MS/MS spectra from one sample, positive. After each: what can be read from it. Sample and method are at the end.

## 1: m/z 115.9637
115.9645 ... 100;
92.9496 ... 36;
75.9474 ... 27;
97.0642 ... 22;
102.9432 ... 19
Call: Likely inorganic or metal-containing ion. Retention 10.7 min.

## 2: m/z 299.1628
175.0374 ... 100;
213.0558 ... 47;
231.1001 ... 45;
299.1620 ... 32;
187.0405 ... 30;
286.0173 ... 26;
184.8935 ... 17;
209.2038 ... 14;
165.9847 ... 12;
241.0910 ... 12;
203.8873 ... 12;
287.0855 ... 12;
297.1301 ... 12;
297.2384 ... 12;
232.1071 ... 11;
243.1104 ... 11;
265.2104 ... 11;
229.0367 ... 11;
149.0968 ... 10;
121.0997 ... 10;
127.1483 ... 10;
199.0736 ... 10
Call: Composition C19H23O3+; not identified further. This scan alone may not settle the call. Retention 10.7 min.

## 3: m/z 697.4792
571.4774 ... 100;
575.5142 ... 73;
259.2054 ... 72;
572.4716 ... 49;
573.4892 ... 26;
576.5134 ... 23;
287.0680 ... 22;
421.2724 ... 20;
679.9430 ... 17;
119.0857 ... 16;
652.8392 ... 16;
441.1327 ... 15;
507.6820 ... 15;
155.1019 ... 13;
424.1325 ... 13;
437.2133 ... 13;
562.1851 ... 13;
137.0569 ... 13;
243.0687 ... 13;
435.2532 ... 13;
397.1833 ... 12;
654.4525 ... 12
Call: Ion C39H70O8P+, likely [M+H]+ of C39H69O8P; structure open. Retention 10.8 min.

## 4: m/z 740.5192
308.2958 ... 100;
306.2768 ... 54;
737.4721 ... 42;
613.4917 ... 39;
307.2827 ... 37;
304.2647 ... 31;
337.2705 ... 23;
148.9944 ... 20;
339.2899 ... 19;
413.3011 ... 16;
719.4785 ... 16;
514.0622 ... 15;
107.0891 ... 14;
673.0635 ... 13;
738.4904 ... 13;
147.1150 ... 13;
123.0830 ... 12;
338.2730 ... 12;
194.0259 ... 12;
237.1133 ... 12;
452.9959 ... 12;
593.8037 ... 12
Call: Ion formula probably C41H75NO8P+. This scan alone may not settle the call. Retention 10.9 min.

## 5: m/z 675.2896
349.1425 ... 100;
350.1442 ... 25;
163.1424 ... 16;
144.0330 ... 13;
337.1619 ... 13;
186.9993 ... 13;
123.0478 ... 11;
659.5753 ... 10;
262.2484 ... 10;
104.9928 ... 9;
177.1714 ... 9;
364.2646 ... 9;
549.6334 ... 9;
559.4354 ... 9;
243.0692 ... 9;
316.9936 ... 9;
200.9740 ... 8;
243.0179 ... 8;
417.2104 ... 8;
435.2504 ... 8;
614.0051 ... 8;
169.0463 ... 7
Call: Ion C40H44NaO8+, likely [2M+Na]+ of C20H22O4; structure open. This ion alone may not settle the call. Retention 11.4 min.
Fragment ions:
169.0463 C6H10NaO4+
337.1619 C16H26NaO6+

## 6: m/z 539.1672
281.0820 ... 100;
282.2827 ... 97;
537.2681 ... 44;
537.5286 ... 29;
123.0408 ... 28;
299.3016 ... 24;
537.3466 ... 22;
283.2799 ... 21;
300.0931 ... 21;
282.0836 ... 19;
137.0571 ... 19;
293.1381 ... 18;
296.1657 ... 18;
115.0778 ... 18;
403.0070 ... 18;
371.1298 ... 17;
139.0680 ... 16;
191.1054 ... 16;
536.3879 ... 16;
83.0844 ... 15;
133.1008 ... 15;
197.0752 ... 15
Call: Ion formula probably C30H28NaO8+. This scan alone may not settle the call. Some main peaks are unassigned, so the spectrum may be mixed. Retention 12.2 min.

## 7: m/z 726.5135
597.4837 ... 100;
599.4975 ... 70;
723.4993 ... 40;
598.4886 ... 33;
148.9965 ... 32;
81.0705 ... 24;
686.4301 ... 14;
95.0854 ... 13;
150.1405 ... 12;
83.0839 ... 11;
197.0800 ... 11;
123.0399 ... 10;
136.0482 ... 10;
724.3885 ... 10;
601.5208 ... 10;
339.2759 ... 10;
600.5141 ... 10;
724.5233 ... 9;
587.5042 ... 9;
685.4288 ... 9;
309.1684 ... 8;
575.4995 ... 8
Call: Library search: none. Formula: undetermined. By mass alone: 95.0854 C7H11+, 81.0705 C6H9+. Retention 12.6 min.

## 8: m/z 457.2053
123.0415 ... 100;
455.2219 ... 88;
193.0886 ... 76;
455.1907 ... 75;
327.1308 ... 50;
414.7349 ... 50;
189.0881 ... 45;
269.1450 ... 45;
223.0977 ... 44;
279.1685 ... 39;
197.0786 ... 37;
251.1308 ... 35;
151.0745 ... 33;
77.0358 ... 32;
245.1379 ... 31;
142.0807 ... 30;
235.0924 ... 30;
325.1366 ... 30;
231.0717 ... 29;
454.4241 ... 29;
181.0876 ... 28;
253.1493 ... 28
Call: Ion formula probably C20H34NaO10+. This spectrum alone may not be enough to confirm it. Retention 13.4 min.

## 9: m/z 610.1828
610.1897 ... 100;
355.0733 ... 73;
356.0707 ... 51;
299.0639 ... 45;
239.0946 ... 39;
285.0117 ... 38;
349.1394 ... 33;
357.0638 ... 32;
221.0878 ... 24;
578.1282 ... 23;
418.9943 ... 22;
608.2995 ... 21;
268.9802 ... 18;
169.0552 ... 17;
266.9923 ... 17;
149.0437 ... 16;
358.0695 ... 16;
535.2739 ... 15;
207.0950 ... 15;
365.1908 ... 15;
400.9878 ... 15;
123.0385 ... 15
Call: Likely siloxane background ion. This scan alone may not settle the call. Retention 13.9 min.

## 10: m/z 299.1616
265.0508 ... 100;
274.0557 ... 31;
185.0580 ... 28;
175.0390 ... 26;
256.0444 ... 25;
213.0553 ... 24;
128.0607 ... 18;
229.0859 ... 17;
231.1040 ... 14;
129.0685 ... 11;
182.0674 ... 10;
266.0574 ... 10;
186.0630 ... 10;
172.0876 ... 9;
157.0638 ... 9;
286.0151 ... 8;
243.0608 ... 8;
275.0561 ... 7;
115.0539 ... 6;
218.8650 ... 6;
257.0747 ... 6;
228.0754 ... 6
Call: Ion formula probably C17H24NaO3+. Some main peaks are unassigned, so the spectrum may be mixed. Retention 15.0 min.

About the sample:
MS platform: maXis 4G
Run type: blank
Method: maXis 4G LC-MS
Study: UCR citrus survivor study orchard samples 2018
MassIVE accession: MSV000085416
